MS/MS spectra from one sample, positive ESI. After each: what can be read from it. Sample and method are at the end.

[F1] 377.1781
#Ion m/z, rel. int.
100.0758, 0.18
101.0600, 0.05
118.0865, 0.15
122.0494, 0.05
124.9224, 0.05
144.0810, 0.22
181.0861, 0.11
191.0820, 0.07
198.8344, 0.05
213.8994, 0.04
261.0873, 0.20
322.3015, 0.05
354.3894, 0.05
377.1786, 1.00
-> By mass alone: 144.0810 C10H10N+, 118.0865 C5H12NO2+, 101.0600 C5H9O2+, 100.0758 C5H10NO+. RT = 1.6 min

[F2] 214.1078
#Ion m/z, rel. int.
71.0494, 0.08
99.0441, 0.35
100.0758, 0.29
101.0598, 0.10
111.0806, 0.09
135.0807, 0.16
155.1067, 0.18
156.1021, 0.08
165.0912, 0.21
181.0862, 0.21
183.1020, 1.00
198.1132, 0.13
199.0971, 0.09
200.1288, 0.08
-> Ion formula probably C10H16NO4+. RT = 1.6 min

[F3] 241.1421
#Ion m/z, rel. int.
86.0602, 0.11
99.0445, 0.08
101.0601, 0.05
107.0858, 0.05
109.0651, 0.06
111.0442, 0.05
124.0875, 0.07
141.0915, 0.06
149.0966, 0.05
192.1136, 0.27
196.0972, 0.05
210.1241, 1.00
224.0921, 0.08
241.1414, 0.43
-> By mass alone: 141.0915 C8H13O2+, 109.0651 C7H9O+, 107.0858 C8H11+, 101.0601 C5H9O2+, 99.0445 C5H7O2+. RT = 1.7 min

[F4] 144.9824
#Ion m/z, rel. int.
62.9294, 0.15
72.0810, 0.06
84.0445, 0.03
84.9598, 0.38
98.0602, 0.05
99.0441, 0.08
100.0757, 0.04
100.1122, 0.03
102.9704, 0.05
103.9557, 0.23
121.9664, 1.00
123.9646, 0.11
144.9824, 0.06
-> Reads as inorganic or metal-containing ion. A better scan would help confirm this. Confidence 0.78. RT = 1.6 min

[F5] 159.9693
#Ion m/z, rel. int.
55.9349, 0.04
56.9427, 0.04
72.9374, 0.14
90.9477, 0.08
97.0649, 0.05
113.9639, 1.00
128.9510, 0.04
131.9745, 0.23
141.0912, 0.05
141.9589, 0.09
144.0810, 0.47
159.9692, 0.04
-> Reads as inorganic or metal-containing ion. Confidence 0.80. RT = 1.6 min

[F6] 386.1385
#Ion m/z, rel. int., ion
70.0654, 0.03, C4H8N+
84.0809, 0.08, C5H10N+
112.0758, 0.11, C6H10NO+
129.1026, 0.04, C6H13N2O+
138.0900, 0.03, 
139.1386, 0.03, 
140.0531, 0.03, C7H10NS+
169.0319, 0.03, C8H9O2S+
272.1118, 0.03, 
276.0690, 0.03, C14H14NO3S+
352.7296, 0.03, 
353.4010, 0.03, 
372.8539, 0.03, 
386.1381, 1.00, C16H24N3O6S+ (precursor)
-> Ion formula probably C16H24N3O6S+. Another ion of the same compound would help confirm this. Confidence 0.53. RT = 1.6 min

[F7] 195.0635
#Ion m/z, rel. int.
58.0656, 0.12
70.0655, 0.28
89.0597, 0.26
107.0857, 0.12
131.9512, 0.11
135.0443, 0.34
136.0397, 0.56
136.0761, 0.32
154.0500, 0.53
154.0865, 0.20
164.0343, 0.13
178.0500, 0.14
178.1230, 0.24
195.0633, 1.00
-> By mass alone: 154.0500 C7H8NO3+, 107.0857 C8H11+, 89.0597 C4H9O2+, 58.0656 C3H8N+. Possible markers: 89.0597 (polyethylene glycol unit). RT = 1.5 min

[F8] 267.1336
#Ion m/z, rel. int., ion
55.0546, 0.07, C4H7+
72.9373, 0.08, 
83.0492, 0.05, C5H7O+
88.0394, 0.15, C3H6NO2+
90.0551, 0.15, C3H8NO2+
96.0445, 0.71, C5H6NO+
97.0478, 0.07, 
101.0598, 0.08, C5H9O2+
113.9639, 0.86, 
118.0863, 0.08, C5H12NO2+
131.9745, 0.19, 
151.0755, 0.24, C9H11O2+
245.0105, 0.19, 
267.1337, 1.00, C13H19N2O4+ (precursor)
-> Ion formula probably C13H19N2O4+. A better scan would help confirm this. Confidence 0.86. RT = 1.5 min

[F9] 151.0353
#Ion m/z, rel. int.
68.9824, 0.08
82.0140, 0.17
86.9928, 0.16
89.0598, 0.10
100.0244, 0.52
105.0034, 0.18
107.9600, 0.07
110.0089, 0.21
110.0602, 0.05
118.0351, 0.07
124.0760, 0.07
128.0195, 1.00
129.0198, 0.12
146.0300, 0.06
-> Probably not a sample metabolite as such: magnesium adduct ion, MgC5H7N2O2+. Confidence 0.79. RT = 1.7 min

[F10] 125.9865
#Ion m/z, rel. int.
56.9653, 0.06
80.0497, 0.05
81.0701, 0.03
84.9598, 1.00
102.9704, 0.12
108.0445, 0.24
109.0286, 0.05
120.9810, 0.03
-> Probably not a sample metabolite as such: calcium adduct ion, CaC3H4NO2+. Confidence 0.65. RT = 1.6 min

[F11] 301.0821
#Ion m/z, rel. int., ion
86.0965, 0.03, 
114.0664, 0.14, 
116.0708, 0.04, 
255.0765, 0.07, C14H11N2O3+ (CH2O2 lost)
283.0714, 0.92, C15H11N2O4+ (H2O lost)
284.0750, 0.15, 
301.0820, 1.00, C15H13N2O5+ (precursor)
-> [M+H]+ of C15H12N2O5; best candidate, uncertain: CN(C)c1ccc2nc3c(C(=O)O)cc(=O)c(O)c-3oc2c1. Confidence 0.51. RT = 1.6 min.
Structure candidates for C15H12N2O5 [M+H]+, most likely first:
  CN(C)c1ccc2nc3c(C(=O)O)cc(=O)c(O)c-3oc2c1: 0.51
  5-[[4-(carboxymethyl)phenyl]diazenyl]-2-hydroxybenzoic acid, O=C(O)Cc1ccc(N=Nc2ccc(O)c(C(=O)O)c2)cc1: 0.07
  other: 0.42

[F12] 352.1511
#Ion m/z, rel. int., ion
84.0446, 0.17, C4H6NO+
96.0444, 0.12, C5H6NO+
102.0551, 0.34, C4H8NO2+
120.0810, 0.78, C8H10N+
121.0842, 0.07, 
124.0396, 0.28, C6H6NO2+
136.0760, 0.07, C8H10NO+
141.0661, 1.00, C6H9N2O2+
159.0765, 0.93, C6H11N2O3+
165.0549, 0.06, C9H9O3+
166.0864, 0.86, C9H12NO2+
167.0898, 0.07, 
187.0717, 0.50, C7H11N2O4+
277.1179, 0.07, C14H17N2O4+ (C2H5NO2 lost)
-> Tentatively Gly-Glu-Phe, NCC(=O)NC(CCC(=O)O)C(=O)NC(Cc1ccccc1)C(=O)O or a related isomer (C16H21N3O6, [M+H]+). Likely class: Carboxylic acids and derivatives. Confidence 0.67. RT = 1.7 min.
Structure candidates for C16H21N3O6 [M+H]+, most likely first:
  Gly-Glu-Phe, NCC(=O)NC(CCC(=O)O)C(=O)NC(Cc1ccccc1)C(=O)O: 0.67
  Glu-Gly-Phe, NC(CCC(=O)O)C(=O)NCC(=O)NC(Cc1ccccc1)C(=O)O: 0.04
  other: 0.29

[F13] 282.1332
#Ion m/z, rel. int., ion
55.0548, 0.04, C4H7+
72.0811, 0.09, C4H10N+
100.0758, 0.11, C5H10NO+
101.0599, 0.35, C5H9O2+
118.0864, 1.00, C5H12NO2+
119.0898, 0.03, 
123.0443, 0.03, 
140.0710, 0.08, C7H10NO2+
165.0548, 0.79, C9H9O3+
166.0581, 0.08, 
182.0816, 0.05, C9H12NO3+
183.1133, 0.05, 
282.1338, 0.37, C14H20NO5+ (precursor)
-> Ion formula probably C14H20NO5+. Confidence 0.64. RT = 1.4 min

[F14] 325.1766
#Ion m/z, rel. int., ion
55.0548, 0.09, C4H7+
70.0655, 0.03, 
83.0493, 0.04, C5H7O+
101.0599, 0.17, C5H9O2+
125.0713, 0.40, C6H9N2O+
165.1024, 0.02, 
175.0344, 0.03, C5H7N2O5+
183.1131, 0.02, 
225.1236, 0.78, C11H17N2O3+
226.1273, 0.11, 
325.1762, 1.00, C16H25N2O5+ (precursor)
-> Ion formula probably C16H25N2O5+. A better scan would help confirm this. Confidence 0.79. RT = 1.5 min

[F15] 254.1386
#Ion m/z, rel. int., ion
58.0657, 0.05, C3H8N+
70.0654, 0.07, C4H8N+
72.0811, 0.91, C4H10N+
87.0442, 0.05, C4H7O2+
95.0856, 0.07, C7H11+
111.0442, 0.04, C6H7O2+
123.0555, 0.08, 
140.0346, 0.06, C6H6NO3+
154.0499, 0.05, C7H8NO3+
232.9239, 0.04, 
236.0919, 0.05, 
236.1279, 0.05, C13H18NO3+ (H2O lost)
237.1233, 0.05, 
254.1387, 1.00, C13H20NO4+ (precursor)
-> C13H20NO4+; most likely C13H19NO4 as [M+H]+. No structure assigned. Confidence 0.75. RT = 1.6 min

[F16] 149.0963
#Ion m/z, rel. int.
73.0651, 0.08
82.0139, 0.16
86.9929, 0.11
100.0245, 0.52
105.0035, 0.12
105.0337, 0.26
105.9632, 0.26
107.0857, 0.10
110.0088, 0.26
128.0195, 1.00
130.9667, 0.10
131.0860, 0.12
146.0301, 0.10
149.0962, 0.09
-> Ion formula probably C10H13O+. Some main peaks are unassigned, so the spectrum may be mixed. RT = 1.6 min

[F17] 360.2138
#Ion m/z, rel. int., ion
69.0702, 0.03, 
86.0966, 1.00, C5H12N+
87.1000, 0.06, 
105.0337, 0.06, C7H5O+
163.0754, 0.12, C10H11O2+
164.1073, 0.07, C10H14NO+
199.1810, 0.34, C11H23N2O+
200.1287, 0.18, C10H18NO3+
227.1757, 0.14, C12H23N2O2+
247.1293, 0.09, C10H19N2O5+
307.1659, 0.12, C16H23N2O4+ (2 H2O + NH3 lost)
325.1761, 0.06, C16H25N2O5+ (H2O + NH3 lost)
343.1877, 0.03, 
-> C16H30N3O6+; most likely C16H29N3O6 as [M+H]+. No structure assigned. Confidence 0.94. RT = 1.5 min.
Structure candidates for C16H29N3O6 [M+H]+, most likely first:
  Leu-Leu-Asp, CC(C)CC(N)C(=O)NC(CC(C)C)C(=O)NC(CC(=O)O)C(=O)O: 0.16
  other: 0.84

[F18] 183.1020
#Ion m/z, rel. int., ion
93.0700, 0.19, C7H9+ (C3H6O3 lost)
95.0856, 0.23, C7H11+ (C3H4O3 lost)
97.0649, 0.18, C6H9O+ (C4H6O2 lost)
99.0441, 1.00, C5H7O2+ (C5H8O lost)
113.9639, 0.60, 
123.0806, 0.38, C8H11O+ (C2H4O2 lost)
125.0600, 0.60, C7H9O2+ (C3H6O lost)
127.0756, 0.19, C7H11O2+ (C3H4O lost)
137.0964, 0.41, C9H13O+ (CH2O2 lost)
141.9589, 0.15, 
147.0807, 0.15, C10H11O+ (2 H2O lost)
155.1068, 0.29, C9H15O2+ (CO lost)
165.0912, 0.52, C10H13O2+ (H2O lost)
183.1019, 0.49, C10H15O3+ (precursor)
-> C10H15O3+; most likely C10H14O3 as [M+H]+. No structure assigned. Confidence 0.85. RT = 1.7 min

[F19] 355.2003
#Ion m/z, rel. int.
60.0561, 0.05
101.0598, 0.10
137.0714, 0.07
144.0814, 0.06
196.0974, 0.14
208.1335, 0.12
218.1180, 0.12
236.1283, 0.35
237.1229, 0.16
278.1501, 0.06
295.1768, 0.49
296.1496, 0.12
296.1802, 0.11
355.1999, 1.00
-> By mass alone: 144.0814 C10H10N+, 137.0714 C7H9N2O+, 101.0598 C5H9O2+. RT = 1.5 min

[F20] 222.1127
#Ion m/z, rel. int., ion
58.0656, 0.29, C3H8N+
93.0700, 0.94, C7H9+
101.0599, 0.25, C5H9O2+
113.9639, 0.52, 
121.0650, 0.66, C8H9O+
126.0552, 0.59, C6H8NO2+ (C6H8O lost)
141.9589, 0.50, 
155.9749, 0.28, 
159.9693, 0.27, 
165.0548, 1.00, C9H9O3+ (C3H7N lost)
177.9566, 0.23, 
200.9726, 0.24, 
207.1008, 0.23, 
207.1130, 0.61, 
-> C12H16NO3+; most likely C12H15NO3 as [M+H]+. No structure assigned. Confidence 0.71. RT = 1.4 min

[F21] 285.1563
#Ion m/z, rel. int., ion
70.0654, 0.03, 
87.0442, 0.85, C4H7O2+
116.0708, 0.03, 
123.0807, 0.03, 
131.0705, 0.15, C6H11O3+
167.0706, 0.04, C9H11O3+
184.1083, 0.04, C8H14N3O2+
217.0159, 0.03, 
219.1228, 0.19, 
237.1331, 0.05, 
249.1348, 0.04, C12H17N4O2+ (2 H2O lost)
267.1454, 0.04, C12H19N4O3+ (H2O lost)
285.1559, 1.00, C12H21N4O4+ (precursor)
-> Ion formula probably C12H21N4O4+. Confidence 0.68. RT = 1.4 min

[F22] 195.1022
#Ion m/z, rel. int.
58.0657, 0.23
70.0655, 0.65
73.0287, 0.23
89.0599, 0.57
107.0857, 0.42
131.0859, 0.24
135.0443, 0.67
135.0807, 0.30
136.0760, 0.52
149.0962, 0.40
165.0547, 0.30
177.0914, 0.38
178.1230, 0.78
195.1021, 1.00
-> Losses from the precursor: H2O to 177.0914, CH2O2 to 149.0962, C2H4O2 to 135.0807, CH2O2 + H2O to 131.0859. By mass alone: 149.0962 C10H13O+, 136.0760 C8H10NO+, 135.0807 C9H11O+, 131.0859 C10H11+, 107.0857 C8H11+, 89.0599 C4H9O2+, 73.0287 C3H5O2+, 70.0655 C4H8N+, 58.0657 C3H8N+. Possible markers: 136.0760 (tyrosine immonium), 89.0599 (polyethylene glycol unit), 70.0655 (proline immonium). RT = 1.5 min

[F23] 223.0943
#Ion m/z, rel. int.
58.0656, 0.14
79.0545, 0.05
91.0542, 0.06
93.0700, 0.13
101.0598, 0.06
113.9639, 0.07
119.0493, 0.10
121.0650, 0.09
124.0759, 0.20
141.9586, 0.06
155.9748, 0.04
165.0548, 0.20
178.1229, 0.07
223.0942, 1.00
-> C10H16NaO4+; most likely C10H16O4 as [M+Na]+. No structure assigned. RT = 1.7 min

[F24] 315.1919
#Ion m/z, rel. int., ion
55.0547, 0.04, C4H7+
70.0655, 0.07, C4H8N+
72.0811, 0.07, C4H10N+
84.0809, 0.04, C5H10N+
87.0442, 0.12, C4H7O2+
101.0598, 0.18, C5H9O2+
105.0336, 0.03, C7H5O+
116.0708, 0.06, C5H10NO2+
149.0599, 0.14, C9H9O2+
173.1287, 0.03, C8H17N2O2+
175.0966, 0.03, C8H15O4+
228.1595, 0.09, C12H22NO3+ (C3H5NO2 lost)
299.2333, 0.04, 
315.1917, 1.00, C15H27N2O5+ (precursor)
-> Ion formula probably C15H27N2O5+. Confidence 0.53. RT = 1.4 min

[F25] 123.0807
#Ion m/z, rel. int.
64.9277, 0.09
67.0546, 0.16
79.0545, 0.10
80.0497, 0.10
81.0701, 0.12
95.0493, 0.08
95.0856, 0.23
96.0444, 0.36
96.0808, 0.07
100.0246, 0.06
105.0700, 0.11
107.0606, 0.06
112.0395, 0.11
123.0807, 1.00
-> Composition C8H11O+; not identified further. RT = 1.5 min

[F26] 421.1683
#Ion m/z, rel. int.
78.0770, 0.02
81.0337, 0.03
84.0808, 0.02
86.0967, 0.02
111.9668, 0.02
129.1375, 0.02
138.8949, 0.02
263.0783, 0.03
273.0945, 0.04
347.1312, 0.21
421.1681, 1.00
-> By mass alone: 86.0967 C5H12N+, 84.0808 C5H10N+, 81.0337 C5H5O+. RT = 1.7 min

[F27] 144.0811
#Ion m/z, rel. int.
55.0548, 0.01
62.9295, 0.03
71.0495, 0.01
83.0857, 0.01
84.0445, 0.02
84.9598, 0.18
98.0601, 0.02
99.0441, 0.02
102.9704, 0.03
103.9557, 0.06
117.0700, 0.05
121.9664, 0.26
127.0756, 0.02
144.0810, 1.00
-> Ion formula probably C10H10N+. A better scan would help confirm this. RT = 1.6 min

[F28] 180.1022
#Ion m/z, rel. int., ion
85.0285, 0.34, C4H5O2+ (C6H9N lost)
106.0653, 0.14, C7H8N+ (C3H6O2 lost)
108.0445, 0.58, C6H6NO+ (C4H8O lost)
111.9685, 1.00, 
112.9669, 0.21, 
120.0810, 0.88, C8H10N+ (C2H4O2 lost)
121.0650, 0.19, C8H9O+ (C2H5NO lost)
127.0391, 0.17, 
129.9792, 0.24, 
134.0604, 0.29, C8H8NO+ (C2H6O lost)
139.9637, 0.24, 
152.0708, 0.30, C8H10NO2+ (C2H4 lost)
157.9740, 0.15, 
180.1021, 0.25, C10H14NO2+ (precursor)
-> Composition C10H14NO2+; not identified further. Likely class: Carboxylic acids and derivatives. Confidence 1.00. RT = 1.6 min

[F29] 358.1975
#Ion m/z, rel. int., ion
70.0654, 0.16, C4H8N+
84.0445, 0.05, C4H6NO+
86.0966, 0.22, C5H12N+
102.0551, 0.07, C4H8NO2+
116.0709, 1.00, C5H10NO2+
117.0740, 0.05, 
129.0663, 0.10, C5H9N2O2+
129.1025, 0.05, C6H13N2O+
143.1180, 0.04, C7H15N2O+
163.0754, 0.16, C10H11O2+
197.1290, 0.21, C10H17N2O2+
215.1392, 0.45, C10H19N2O3+
225.1237, 0.08, C11H17N2O3+
243.1341, 0.08, C11H19N2O4+
-> Tentatively Glu-Ile-Pro, CCC(C)C(NC(=O)C(N)CCC(=O)O)C(=O)N1CCCC1C(=O)O or a related isomer (C16H27N3O6, [M+H]+). Likely class: Carboxylic acids and derivatives. Confidence 0.51. RT = 1.7 min.
Structure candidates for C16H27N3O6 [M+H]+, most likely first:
  Glu-Ile-Pro, CCC(C)C(NC(=O)C(N)CCC(=O)O)C(=O)N1CCCC1C(=O)O: 0.24
  Glu-Leu-Pro, CC(C)CC(NC(=O)C(N)CCC(=O)O)C(=O)N1CCCC1C(=O)O: 0.11
  other: 0.65

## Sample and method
Species: Homo sapiens
Acquired on: Q Exactive
Study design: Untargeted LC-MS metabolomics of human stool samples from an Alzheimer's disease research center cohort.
Sample: material: stool
Title: U19 Stanford ADRC Samples
Accession: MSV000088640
